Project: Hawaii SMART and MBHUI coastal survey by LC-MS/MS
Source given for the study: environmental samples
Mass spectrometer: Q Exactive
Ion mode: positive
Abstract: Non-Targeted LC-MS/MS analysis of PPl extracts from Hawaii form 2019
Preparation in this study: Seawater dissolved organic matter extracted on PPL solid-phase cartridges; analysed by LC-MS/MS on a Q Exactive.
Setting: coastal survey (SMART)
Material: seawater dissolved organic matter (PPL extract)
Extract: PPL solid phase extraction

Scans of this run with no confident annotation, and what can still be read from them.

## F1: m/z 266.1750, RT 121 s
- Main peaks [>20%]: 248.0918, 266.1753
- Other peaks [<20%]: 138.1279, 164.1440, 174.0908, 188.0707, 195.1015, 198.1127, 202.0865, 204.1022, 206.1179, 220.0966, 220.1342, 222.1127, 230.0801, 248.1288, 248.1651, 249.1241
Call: Composition C15H24NO3+; not identified further.

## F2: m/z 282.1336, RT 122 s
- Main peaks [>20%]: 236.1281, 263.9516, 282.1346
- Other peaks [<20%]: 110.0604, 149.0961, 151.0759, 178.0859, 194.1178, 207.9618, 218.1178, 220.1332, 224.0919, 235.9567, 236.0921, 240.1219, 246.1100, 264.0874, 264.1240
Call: C14H20NO5+; most likely C14H19NO5 as [M+H]+. No structure assigned. (p = 0.91).
Peak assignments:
110.0604: C6H8NO+
149.0961: C10H13O+
151.0759: C9H11O2+
178.0859: C10H12NO2+
194.1178: C11H16NO2+ (C3H4O3 lost)
218.1178: C13H16NO2+ (CH2O2 + H2O lost)
220.1332: C13H18NO2+ (CH2O3 lost)
224.0919: C11H14NO4+ (C3H6O lost)
236.0921: C12H14NO4+ (C2H6O lost)
236.1281: C13H18NO3+ (CH2O2 lost)
264.1240: C14H18NO4+ (H2O lost)
282.1346: C14H20NO5+ (precursor)

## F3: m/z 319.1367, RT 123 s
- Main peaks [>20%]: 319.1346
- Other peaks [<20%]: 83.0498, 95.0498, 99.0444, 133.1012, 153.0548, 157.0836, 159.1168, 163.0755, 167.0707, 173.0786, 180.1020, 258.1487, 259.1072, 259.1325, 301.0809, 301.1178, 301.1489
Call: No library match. No confident formula. Losses from the precursor: C6H10O4 to 173.0786, C6H10O5 to 157.0836. By mass alone: 159.1168 C12H15+, 153.0548 C8H9O3+, 133.1012 C10H13+, 99.0444 C5H7O2+, 95.0498 C6H7O+, 83.0498 C5H7O+.

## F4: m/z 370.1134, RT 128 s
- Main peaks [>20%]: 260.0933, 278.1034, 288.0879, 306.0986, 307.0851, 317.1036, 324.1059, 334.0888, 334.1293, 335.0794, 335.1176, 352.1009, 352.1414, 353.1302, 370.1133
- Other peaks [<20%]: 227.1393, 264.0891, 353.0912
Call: Tentative composition C16H20NO9+.

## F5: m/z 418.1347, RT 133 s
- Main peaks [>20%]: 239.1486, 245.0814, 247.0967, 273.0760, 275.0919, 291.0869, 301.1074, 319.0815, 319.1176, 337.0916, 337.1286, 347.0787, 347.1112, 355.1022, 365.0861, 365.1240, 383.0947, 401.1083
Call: Tentative composition C17H24NO11+. (p = 0.85).
Peak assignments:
245.0814: C14H13O4+
247.0967: C14H15O4+
273.0760: C15H13O5+
275.0919: C15H15O5+
291.0869: C15H15O6+
319.0815: C16H15O7+ (CH9NO4 lost)
337.0916: C16H17O8+ (CH7NO3 lost)
355.1022: C16H19O9+ (CH5NO2 lost)
401.1083: C17H21O11+ (NH3 lost)

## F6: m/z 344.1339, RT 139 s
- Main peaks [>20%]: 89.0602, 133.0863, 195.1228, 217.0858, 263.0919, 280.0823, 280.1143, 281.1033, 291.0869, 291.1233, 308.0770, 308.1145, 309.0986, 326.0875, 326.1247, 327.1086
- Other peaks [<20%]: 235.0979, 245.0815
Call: Composition C15H22NO8+; not identified further. (p = 1.00).
Peak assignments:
89.0602: C4H9O2+
133.0863: C6H13O3+
217.0858: C13H13O3+
235.0979: C13H15O4+
245.0815: C14H13O4+ (CH9NO4 lost)
263.0919: C14H15O5+ (CH7NO3 lost)
280.0823: C13H14NO6+ (C2H8O2 lost)
281.1033: C14H17O6+ (CH5NO2 lost)
291.0869: C15H15O6+ (2 H2O + NH3 lost)
308.1145: C15H18NO6+ (2 H2O lost)
309.0986: C15H17O7+ (H2O + NH3 lost)
326.1247: C15H20NO7+ (H2O lost)
327.1086: C15H19O8+ (NH3 lost)

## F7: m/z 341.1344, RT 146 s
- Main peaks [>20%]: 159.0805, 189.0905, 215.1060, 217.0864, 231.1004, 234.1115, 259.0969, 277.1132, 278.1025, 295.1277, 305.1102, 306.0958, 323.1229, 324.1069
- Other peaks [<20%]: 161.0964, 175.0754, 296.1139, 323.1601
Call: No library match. No confident formula. Losses from the precursor: CH3NO to 296.1139. By mass alone: 159.0805 C11H11O+.

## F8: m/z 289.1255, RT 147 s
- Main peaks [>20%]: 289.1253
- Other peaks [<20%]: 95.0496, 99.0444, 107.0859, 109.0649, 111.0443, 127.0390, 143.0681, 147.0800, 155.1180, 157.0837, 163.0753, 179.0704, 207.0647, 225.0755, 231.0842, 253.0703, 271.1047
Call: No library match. Candidate ion formulas, none certain: C11H22NaO7+ (score 0.14, explains 68%). Losses from the precursor: C5H8O4 to 157.0837, C6H10O4 to 143.0681. By mass alone: 155.1180 C8H15N2O+, 111.0443 C6H7O2+, 109.0649 C7H9O+, 107.0859 C8H11+, 99.0444 C5H7O2+, 95.0496 C6H7O+.

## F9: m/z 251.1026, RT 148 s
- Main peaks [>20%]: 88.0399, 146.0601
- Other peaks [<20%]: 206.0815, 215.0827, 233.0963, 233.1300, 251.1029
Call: C12H15N2O4+; most likely C12H14N2O4 as [M+H]+. No structure assigned. (p = 0.79).
Possible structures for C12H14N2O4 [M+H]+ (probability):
10% COC(=O)C(N)CC1(O)C(=O)Nc2ccccc21 (in silico)
90% none of these
Peak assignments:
88.0399: C3H6NO2+
146.0601: C9H8NO+
251.1029: C12H15N2O4+ (precursor)

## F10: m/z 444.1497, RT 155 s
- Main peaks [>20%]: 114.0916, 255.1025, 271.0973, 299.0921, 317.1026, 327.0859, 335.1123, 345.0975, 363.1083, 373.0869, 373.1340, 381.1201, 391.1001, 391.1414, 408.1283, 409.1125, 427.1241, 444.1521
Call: Composition C19H26NO11+; not identified further. (p = 1.00).
Peak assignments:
255.1025: C16H15O3+
271.0973: C16H15O4+
299.0921: C17H15O5+
317.1026: C17H17O6+
345.0975: C18H17O7+ (CH9NO4 lost)
363.1083: C18H19O8+ (CH7NO3 lost)
381.1201: C18H21O9+ (CH5NO2 lost)
427.1241: C19H23O11+ (NH3 lost)
444.1521: C19H26NO11+ (precursor)

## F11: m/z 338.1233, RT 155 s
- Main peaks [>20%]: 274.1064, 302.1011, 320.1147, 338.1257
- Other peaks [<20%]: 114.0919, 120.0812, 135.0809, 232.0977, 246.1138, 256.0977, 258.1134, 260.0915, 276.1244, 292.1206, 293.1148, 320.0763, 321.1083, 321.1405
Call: C16H20NO7+; most likely C16H19NO7 as [M+H]+. No structure assigned. (p = 0.84).
Peak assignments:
114.0919: C6H12NO+
120.0812: C8H10N+
135.0809: C9H11O+
232.0977: C13H14NO3+
246.1138: C14H16NO3+ (C2H4O4 lost)
256.0977: C15H14NO3+ (CH6O4 lost)
258.1134: C15H16NO3+ (CH4O4 lost)
274.1064: C12H18O7+•
276.1244: C15H18NO4+ (CH2O3 lost)
320.1147: C16H18NO6+ (H2O lost)
338.1257: C16H20NO7+ (precursor)

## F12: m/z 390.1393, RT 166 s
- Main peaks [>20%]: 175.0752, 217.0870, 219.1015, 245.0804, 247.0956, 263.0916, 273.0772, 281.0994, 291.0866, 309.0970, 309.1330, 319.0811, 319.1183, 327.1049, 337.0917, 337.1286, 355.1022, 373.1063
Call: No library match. No confident formula. Losses from the precursor: H2O + NH3 to 355.1022.

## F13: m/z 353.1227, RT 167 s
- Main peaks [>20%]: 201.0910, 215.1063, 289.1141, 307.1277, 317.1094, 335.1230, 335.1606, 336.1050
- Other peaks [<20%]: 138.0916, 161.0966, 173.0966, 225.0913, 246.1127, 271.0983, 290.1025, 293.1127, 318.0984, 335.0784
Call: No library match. No confident formula. By mass alone: 138.0916 C8H12NO+.

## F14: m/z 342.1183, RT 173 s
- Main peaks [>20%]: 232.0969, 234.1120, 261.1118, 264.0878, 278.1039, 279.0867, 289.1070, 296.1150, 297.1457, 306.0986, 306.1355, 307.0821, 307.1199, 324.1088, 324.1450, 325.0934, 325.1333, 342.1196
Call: C15H20NO8+; most likely C15H19NO8 as [M+H]+. No structure assigned. (p = 0.85).
Peak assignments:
232.0969: C13H14NO3+
264.0878: C13H14NO5+ (C2H6O3 lost)
278.1039: C14H16NO5+ (CH2O2 + H2O lost)
279.0867: C14H15O6+ (CH5NO2 lost)
306.0986: C15H16NO6+ (2 H2O lost)
307.0821: C15H15O7+ (H2O + NH3 lost)
324.1088: C15H18NO7+ (H2O lost)
325.0934: C15H17O8+ (NH3 lost)
342.1196: C15H20NO8+ (precursor)

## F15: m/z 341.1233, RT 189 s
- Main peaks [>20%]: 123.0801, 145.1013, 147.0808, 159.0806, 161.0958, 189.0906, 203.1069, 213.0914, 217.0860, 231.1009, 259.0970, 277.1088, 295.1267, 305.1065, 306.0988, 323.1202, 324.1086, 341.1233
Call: C16H21O8+; most likely C16H20O8 as [M+H]+. No structure assigned. (p = 0.79).
Peak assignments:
123.0801: C8H11O+
145.1013: C11H13+
147.0808: C10H11O+
159.0806: C11H11O+
161.0958: C11H13O+
189.0906: C12H13O2+
203.1069: C13H15O2+
213.0914: C14H13O2+
217.0860: C13H13O3+
259.0970: C15H15O4+ (CH6O4 lost)
277.1088: C15H17O5+ (CH2O2 + H2O lost)
341.1233: C16H21O8+ (precursor)

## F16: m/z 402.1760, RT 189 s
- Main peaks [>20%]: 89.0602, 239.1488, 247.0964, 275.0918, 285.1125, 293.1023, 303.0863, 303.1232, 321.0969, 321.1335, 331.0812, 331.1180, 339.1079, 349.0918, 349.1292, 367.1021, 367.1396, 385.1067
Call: C18H28NO9+; most likely C18H24O9 as [M+NH4]+. No structure assigned. (p = 0.97).
Peak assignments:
89.0602: C4H9O2+
239.1488: C10H23O6+
275.0918: C15H15O5+
285.1125: C17H17O4+
293.1023: C15H17O6+
303.0863: C16H15O6+ (C2H13NO3 lost)
303.1232: C17H19O5+ (CH9NO4 lost)
321.0969: C16H17O7+ (C2H11NO2 lost)
321.1335: C17H21O6+ (CH7NO3 lost)
331.1180: C18H19O6+ (H9NO3 lost)
339.1079: C16H19O8+ (C2H9NO lost)
349.1292: C18H21O7+ (2 H2O + NH3 lost)
367.1396: C18H23O8+ (H2O + NH3 lost)

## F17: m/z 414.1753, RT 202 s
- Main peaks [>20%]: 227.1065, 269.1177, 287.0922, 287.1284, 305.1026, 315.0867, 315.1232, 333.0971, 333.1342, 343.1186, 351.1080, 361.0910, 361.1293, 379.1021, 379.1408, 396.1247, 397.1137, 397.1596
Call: C19H28NO9+; most likely C19H24O9 as [M+NH4]+. No structure assigned. (p = 0.97).
Peak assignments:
227.1065: C15H15O2+
269.1177: C17H17O3+
287.0922: C16H15O5+
287.1284: C17H19O4+
305.1026: C16H17O6+
315.0867: C17H15O6+ (C2H13NO3 lost)
315.1232: C18H19O5+ (CH9NO4 lost)
333.0971: C17H17O7+ (C2H11NO2 lost)
333.1342: C18H21O6+ (CH7NO3 lost)
343.1186: C19H19O6+ (H9NO3 lost)
351.1080: C17H19O8+ (C2H9NO lost)
361.1293: C19H21O7+ (2 H2O + NH3 lost)
379.1408: C19H23O8+ (H2O + NH3 lost)

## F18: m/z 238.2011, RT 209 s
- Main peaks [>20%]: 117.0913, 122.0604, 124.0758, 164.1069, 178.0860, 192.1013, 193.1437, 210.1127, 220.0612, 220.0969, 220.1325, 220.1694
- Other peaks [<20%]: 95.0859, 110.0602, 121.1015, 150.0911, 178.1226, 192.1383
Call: Tentative composition C11H28NO4+. The call may need more than this one scan.

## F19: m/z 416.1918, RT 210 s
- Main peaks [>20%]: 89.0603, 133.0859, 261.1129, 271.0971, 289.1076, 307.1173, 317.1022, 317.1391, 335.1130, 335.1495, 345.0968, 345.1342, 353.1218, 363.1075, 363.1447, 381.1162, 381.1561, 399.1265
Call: C19H30NO9+; most likely C19H26O9 as [M+NH4]+. No structure assigned. (p = 0.97).
Peak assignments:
89.0603: C4H9O2+
133.0859: C6H13O3+
271.0971: C16H15O4+
289.1076: C16H17O5+
317.1022: C17H17O6+ (C2H13NO3 lost)
317.1391: C18H21O5+ (CH9NO4 lost)
335.1130: C17H19O7+ (C2H11NO2 lost)
335.1495: C18H23O6+ (CH7NO3 lost)
345.1342: C19H21O6+ (H9NO3 lost)
363.1447: C19H23O7+ (2 H2O + NH3 lost)
381.1561: C19H25O8+ (H2O + NH3 lost)

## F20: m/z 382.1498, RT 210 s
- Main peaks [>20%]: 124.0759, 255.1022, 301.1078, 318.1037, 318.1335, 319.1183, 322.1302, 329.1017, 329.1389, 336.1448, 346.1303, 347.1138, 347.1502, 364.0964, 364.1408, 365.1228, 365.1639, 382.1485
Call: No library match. No confident formula. Losses from the precursor: H2O to 364.1408, H2O + NH3 to 347.1138, 2 H2O to 346.1303, CH2O2 to 336.1448. By mass alone: 124.0759 C7H10NO+.

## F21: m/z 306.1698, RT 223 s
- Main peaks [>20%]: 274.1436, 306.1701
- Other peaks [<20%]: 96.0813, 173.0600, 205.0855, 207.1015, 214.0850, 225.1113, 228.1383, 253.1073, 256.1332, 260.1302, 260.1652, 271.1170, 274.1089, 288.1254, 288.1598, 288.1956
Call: C17H24NO4+; most likely C17H23NO4 as [M+H]+. No structure assigned. (p = 0.87).
Peak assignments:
96.0813: C6H10N+
173.0600: C11H9O2+
207.1015: C12H15O3+ (C5H9NO lost)
228.1383: C15H18NO+ (C2H6O3 lost)
256.1332: C16H18NO2+ (CH6O2 lost)
260.1652: C16H22NO2+ (CH2O2 lost)
288.1598: C17H22NO3+ (H2O lost)
306.1701: C17H24NO4+ (precursor)

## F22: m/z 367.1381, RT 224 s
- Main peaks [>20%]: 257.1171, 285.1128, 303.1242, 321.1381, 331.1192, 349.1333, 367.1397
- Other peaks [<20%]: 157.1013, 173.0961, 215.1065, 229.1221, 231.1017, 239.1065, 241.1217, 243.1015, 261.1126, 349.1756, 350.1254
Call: C18H23O8+; most likely C18H22O8 as [M+H]+. No structure assigned. (p = 0.94).
Peak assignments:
157.1013: C12H13+
173.0961: C12H13O+
215.1065: C14H15O2+
229.1221: C15H17O2+
231.1017: C14H15O3+
239.1065: C16H15O2+
243.1015: C15H15O3+
257.1171: C16H17O3+
261.1126: C15H17O4+
285.1128: C17H17O4+ (CH6O4 lost)
303.1242: C17H19O5+ (CH2O2 + H2O lost)
331.1192: C18H19O6+ (2 H2O lost)
367.1397: C18H23O8+ (precursor)

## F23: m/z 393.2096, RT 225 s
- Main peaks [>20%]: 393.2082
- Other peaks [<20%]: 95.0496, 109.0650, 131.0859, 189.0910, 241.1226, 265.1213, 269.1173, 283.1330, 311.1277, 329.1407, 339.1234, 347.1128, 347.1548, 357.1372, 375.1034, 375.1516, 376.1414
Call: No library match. No confident formula. By mass alone: 131.0859 C10H11+, 109.0650 C7H9O+, 95.0496 C6H7O+.

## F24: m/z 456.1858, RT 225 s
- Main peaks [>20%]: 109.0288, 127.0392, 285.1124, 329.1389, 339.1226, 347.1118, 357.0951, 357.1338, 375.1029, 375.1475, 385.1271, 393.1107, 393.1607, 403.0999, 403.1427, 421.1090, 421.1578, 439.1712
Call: Tentative composition C21H30NO10+.

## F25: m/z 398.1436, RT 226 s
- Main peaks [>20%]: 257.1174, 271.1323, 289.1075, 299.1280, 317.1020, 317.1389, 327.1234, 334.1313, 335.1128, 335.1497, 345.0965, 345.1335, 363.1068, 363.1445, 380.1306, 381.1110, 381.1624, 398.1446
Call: Composition C18H24NO9+; not identified further.
